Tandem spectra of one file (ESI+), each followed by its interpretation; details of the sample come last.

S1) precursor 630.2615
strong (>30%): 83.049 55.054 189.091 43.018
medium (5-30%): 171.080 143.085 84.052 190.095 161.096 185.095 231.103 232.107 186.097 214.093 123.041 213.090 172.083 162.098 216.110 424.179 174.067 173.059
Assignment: Small ions: 143.085 C11H11+, 55.054 C4H7+, 43.018 C2H3O+. Observed at 3.1 min.

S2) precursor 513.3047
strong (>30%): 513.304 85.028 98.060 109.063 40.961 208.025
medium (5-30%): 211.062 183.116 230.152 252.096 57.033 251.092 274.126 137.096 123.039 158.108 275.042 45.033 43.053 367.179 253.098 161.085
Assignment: Small ions: 57.033 C3H5O+, 45.033 C2H5O+. Observed at 2.5 min.

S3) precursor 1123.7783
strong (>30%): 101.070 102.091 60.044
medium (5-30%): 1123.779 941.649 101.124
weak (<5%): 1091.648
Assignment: Small ions: 101.070 C4H9N2O+, 60.044 C2H6NO+. Observed at 7.3 min.

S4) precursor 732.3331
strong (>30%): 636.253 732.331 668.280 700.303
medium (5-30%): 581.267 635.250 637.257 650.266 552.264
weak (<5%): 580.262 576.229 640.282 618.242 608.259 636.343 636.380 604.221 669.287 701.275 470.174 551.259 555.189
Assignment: C39H47N4O10+; most likely C39H46N4O10 as [M+H]+. No structure assigned. What was isolated is the M+1 isotope of that ion. Observed at 3.7 min.

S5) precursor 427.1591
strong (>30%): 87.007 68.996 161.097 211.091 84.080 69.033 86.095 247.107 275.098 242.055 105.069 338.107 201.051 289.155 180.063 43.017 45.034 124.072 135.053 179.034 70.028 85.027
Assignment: Small ions: 105.069 C8H9+, 87.007 C3H3O3+, 86.095 C5H12N+, 84.080 C5H10N+, 70.028 C3H4NO+, 45.034 C2H5O+, 43.017 C2H3O+. Commonly read as 86.095 (leucine or isoleucine immonium), 84.080 (lysine or pipecolate immonium), though other structures fit. Observed at 1.3 min.

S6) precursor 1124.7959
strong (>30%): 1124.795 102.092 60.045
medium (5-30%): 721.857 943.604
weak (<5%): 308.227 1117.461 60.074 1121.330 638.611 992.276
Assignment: Small ions: 102.092 C5H12NO+, 60.045 C2H6NO+. Observed at 7.7 min.

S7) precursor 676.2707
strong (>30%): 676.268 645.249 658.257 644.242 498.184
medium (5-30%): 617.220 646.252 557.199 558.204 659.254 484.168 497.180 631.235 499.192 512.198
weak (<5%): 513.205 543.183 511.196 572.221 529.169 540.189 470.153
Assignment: Losses from the precursor: H2O to 658.257, CH4O to 644.242. Ranked ion formulas (unconfirmed): C32H42N3O13+, score 0.24. Observed at 1.6 min.

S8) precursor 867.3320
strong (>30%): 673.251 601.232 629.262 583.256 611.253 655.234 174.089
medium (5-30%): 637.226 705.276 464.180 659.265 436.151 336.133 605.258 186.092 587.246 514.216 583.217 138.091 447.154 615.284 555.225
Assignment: Losses from the precursor: C6H10O5 to 705.276. Observed at 1.5 min.

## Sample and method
Sample origin: Thapsia garganica
Preparation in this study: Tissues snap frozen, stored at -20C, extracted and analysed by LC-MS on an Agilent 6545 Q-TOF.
Dataset: Thapsia Chemical Defense
MassIVE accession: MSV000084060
